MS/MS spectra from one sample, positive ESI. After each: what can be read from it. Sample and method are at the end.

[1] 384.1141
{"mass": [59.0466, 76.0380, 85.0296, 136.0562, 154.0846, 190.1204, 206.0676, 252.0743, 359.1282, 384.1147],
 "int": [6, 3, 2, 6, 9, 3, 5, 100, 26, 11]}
[M+H]+ of C14H17N5O8, probably S-N6-succinyladenosine, O=C(O)CC(Nc1ncnc2c1ncn2C1OC(CO)C(O)C1O)C(=O)O. Confidence 0.76. Observed at 390 s.
Peak assignments: 384.1147 = C14H18N5O8+ precursor; 154.0846 = C8H12NO2+
Candidates for C14H17N5O8 [M+H]+, with the chance of each: 76% S-N6-succinyladenosine, O=C(O)CC(Nc1ncnc2c1ncn2C1OC(CO)C(O)C1O)C(=O)O; 24% other

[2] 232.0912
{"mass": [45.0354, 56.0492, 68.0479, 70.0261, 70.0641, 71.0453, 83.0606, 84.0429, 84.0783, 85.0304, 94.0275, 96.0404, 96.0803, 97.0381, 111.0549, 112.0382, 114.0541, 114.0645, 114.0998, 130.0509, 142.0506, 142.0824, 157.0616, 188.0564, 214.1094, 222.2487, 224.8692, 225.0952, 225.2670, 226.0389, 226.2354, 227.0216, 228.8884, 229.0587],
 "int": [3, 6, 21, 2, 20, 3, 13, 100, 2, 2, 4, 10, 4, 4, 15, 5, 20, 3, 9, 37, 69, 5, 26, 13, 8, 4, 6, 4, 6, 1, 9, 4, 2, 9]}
Tentative composition C8H14N3O5+. Confidence 0.51. Observed at 396 s.
Peak assignments: 188.0564 = C7H10NO5+ (loss of CH4N2); 157.0616 = C6H9N2O3+ (loss of C2H5NO2); 142.0506 = C6H8NO3+ (loss of C2H6N2O2); 130.0509 = C5H8NO3+; 114.0541 = C5H8NO2+; 112.0382 = C5H6NO2+; 111.0549 = C5H7N2O+; 97.0381 = C4H5N2O+; 84.0429 = C4H6NO+; 83.0606 = C4H7N2+; 70.0641 = C4H8N+; 68.0479 = C4H6N+; 56.0492 = C3H6N+

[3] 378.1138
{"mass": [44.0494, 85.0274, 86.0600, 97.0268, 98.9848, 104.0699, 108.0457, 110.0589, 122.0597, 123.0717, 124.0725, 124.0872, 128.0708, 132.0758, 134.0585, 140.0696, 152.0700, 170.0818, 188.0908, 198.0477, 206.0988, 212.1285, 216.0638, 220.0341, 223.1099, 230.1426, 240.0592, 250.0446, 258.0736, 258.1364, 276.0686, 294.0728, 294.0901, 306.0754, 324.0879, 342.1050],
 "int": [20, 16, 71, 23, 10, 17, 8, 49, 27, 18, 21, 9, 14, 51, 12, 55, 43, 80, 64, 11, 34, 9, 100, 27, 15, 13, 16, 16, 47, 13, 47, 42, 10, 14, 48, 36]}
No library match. Formula candidates: C18H20NO8+, score 0.42. Neutral losses: C6H10O5 to 216.0638. Fragments with one fitting formula: 104.0699 C4H10NO2+, 86.0600 C4H8NO+, 44.0494 C2H6N+. Observed at 392 s.

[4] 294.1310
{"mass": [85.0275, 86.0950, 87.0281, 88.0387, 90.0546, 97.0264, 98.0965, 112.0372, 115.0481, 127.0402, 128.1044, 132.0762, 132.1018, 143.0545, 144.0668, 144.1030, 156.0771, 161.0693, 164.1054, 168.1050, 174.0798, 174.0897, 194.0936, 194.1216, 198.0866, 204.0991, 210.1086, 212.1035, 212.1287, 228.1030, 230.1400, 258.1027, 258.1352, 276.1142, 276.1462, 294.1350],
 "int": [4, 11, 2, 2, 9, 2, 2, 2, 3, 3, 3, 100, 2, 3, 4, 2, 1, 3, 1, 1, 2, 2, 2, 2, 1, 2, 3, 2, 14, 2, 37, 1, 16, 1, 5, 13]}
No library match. No confident formula. Fragments with one fitting formula: 90.0546 C3H8NO2+, 86.0950 C5H12N+. Observed at 392 s.

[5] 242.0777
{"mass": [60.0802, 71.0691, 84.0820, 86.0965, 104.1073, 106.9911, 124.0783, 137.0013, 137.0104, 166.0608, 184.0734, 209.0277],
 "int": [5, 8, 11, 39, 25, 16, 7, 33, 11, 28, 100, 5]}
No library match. Formula candidates: C7H17NO6P+, score 0.38. Fragments with one fitting formula: 104.1073 C5H14NO+, 86.0965 C5H12N+, 84.0820 C5H10N+. Observed at 389 s.

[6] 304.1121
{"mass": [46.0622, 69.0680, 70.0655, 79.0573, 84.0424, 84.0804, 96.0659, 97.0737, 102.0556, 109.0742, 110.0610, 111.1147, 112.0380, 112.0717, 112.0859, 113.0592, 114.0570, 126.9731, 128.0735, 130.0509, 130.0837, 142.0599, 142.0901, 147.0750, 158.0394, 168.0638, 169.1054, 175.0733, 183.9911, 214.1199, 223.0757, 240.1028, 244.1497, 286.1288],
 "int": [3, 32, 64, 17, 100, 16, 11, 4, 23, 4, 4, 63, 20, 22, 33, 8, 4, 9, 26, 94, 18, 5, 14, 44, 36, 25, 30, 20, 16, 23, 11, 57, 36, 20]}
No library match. No confident formula. Fragments with one fitting formula: 111.1147 C8H15+, 102.0556 C4H8NO2+, 84.0804 C5H10N+, 70.0655 C4H8N+, 69.0680 C5H9+. Observed at 392 s.

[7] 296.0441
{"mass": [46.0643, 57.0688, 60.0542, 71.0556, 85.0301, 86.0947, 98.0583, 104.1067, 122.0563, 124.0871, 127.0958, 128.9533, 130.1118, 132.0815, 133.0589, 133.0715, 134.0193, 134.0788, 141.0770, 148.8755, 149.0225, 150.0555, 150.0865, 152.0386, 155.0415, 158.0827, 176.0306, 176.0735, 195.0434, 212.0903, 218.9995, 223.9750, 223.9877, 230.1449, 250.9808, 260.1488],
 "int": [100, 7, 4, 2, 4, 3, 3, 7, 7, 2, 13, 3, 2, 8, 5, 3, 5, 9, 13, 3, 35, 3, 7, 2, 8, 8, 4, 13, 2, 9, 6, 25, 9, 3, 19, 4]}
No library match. No confident formula. Fragments with one fitting formula: 134.0788 C5H12NO3+, 57.0688 C4H9+, 46.0643 C2H8N+. Observed at 392 s.

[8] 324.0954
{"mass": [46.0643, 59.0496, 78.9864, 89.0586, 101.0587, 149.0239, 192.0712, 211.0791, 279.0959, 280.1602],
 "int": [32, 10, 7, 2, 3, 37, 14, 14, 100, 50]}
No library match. No confident formula. Fragments with one fitting formula: 59.0496 C3H7O+, 46.0643 C2H8N+. Observed at 390 s.

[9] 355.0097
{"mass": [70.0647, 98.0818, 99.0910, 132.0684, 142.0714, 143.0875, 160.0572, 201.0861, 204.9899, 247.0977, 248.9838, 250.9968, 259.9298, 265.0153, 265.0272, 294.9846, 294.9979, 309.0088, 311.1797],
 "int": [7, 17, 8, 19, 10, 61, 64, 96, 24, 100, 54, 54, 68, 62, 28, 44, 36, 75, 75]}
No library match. No confident formula. Fragments with one fitting formula: 99.0910 C5H11N2+, 70.0647 C4H8N+. Observed at 389 s.

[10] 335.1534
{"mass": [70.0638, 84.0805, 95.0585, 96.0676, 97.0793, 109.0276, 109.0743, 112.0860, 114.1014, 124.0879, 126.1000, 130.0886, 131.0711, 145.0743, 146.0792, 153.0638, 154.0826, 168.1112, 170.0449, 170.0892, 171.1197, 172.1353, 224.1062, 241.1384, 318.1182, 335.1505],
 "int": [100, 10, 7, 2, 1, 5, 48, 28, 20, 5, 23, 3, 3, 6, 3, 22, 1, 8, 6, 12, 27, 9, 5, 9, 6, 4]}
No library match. No confident formula. Fragments with one fitting formula: 84.0805 C5H10N+, 70.0638 C4H8N+. Observed at 395 s.

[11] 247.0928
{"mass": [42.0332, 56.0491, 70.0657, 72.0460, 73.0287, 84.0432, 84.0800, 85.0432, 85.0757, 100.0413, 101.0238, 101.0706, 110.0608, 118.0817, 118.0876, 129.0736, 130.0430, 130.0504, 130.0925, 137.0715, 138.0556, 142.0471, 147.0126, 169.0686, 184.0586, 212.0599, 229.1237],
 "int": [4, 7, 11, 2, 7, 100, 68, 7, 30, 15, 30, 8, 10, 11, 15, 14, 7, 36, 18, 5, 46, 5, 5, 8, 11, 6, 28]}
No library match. No confident formula. Fragments with one fitting formula: 101.0706 C4H9N2O+, 85.0757 C4H9N2+, 84.0800 C5H10N+, 73.0287 C3H5O2+, 70.0657 C4H8N+, 56.0491 C3H6N+. Observed at 387 s.

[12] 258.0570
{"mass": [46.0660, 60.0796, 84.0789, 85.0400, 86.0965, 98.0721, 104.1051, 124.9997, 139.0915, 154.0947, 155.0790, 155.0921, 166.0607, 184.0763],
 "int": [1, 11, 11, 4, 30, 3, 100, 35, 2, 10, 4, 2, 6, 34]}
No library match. No confident formula. Fragments with one fitting formula: 84.0789 C5H10N+, 60.0796 C3H10N+. Observed at 389 s.

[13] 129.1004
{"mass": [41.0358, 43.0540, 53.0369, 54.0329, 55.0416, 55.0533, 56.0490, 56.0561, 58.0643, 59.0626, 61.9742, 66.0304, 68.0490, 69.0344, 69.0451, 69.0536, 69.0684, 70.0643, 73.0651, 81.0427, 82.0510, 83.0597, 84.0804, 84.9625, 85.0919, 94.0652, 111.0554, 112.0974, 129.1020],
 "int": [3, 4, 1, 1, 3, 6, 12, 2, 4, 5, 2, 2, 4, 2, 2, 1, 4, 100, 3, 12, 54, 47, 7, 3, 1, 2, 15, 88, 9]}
C6H13N2O+; most likely C6H12N2O as [M+H]+. No structure assigned. Confidence 0.80. Observed at 394 s.
Peak assignments: 129.1020 = C6H13N2O+ precursor; 84.0804 = C5H10N+ (loss of CH3NO); 83.0597 = C4H7N2+ (loss of C2H6O); 81.0427 = C4H5N2+ (loss of C2H8O); 70.0643 = C4H8N+ (loss of C2H5NO); 69.0684 = C5H9+ (loss of CH4N2O); 68.0490 = C4H6N+ (loss of C2H7NO); 58.0643 = C3H8N+ (loss of C3H5NO); 56.0490 = C3H6N+ (loss of C3H7NO); 55.0533 = C4H7+ (loss of C2H6N2O)

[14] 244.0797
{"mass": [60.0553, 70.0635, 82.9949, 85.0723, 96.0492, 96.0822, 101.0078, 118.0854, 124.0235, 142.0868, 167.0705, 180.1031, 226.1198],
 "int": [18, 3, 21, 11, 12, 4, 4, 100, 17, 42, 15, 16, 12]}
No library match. Formula candidates: C10H14NO6+, score 0.74. Top candidate: [M+H]+ of C10H13NO6. If C10H14NO6+: assigned ions: 167.0705 C9H11O3+, 142.0868 C7H12NO2+, 124.0235 C2H6NO5+. Observed at 387 s.

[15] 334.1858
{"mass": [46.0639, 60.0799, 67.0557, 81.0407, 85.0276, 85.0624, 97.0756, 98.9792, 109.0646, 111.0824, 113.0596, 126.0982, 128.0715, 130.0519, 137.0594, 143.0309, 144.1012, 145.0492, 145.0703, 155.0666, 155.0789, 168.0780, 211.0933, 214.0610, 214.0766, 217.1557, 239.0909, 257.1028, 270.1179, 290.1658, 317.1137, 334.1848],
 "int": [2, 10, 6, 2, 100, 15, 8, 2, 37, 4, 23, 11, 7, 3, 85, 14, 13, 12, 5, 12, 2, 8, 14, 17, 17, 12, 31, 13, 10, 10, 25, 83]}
Tentatively the lipid CAR 8:1;O3 (C15H27NO7, [M+H]+). Confidence 0.62. Observed at 387 s.
Peak assignments: 334.1848 = C15H28NO7+ precursor; 257.1028 = C12H17O6+ (loss of C3H11NO); 239.0909 = C12H15O5+ (loss of C3H13NO2); 168.0780 = C12H10N+; 145.0492 = C6H9O4+; 144.1012 = C7H14NO2+; 137.0594 = C8H9O2+; 128.0715 = C6H10NO2+; 113.0596 = C6H9O2+; 109.0646 = C7H9O+; 85.0624 = C5H9O+; 85.0276 = C4H5O2+; 67.0557 = C5H7+; 60.0799 = C3H10N+

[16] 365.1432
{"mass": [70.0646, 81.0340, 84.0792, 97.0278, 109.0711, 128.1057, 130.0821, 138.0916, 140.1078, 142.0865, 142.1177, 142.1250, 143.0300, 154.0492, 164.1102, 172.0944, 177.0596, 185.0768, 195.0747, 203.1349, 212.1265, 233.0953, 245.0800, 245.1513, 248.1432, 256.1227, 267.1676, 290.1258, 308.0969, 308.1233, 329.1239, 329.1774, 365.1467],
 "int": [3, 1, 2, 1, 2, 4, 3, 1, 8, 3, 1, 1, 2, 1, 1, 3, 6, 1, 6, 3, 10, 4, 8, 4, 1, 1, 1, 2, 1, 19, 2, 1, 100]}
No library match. Formula candidates: C16H21N4O6+, score 0.25. Fragments with one fitting formula: 140.1078 C8H14NO+, 84.0792 C5H10N+, 70.0646 C4H8N+. Observed at 387 s.

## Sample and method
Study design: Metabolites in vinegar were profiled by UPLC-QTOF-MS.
Preparation in this study: UPLC-QTOF-MS of vinegar, positive mode.
Run type: pooled QC
Method: positive mode UPLC-QTOF
Study: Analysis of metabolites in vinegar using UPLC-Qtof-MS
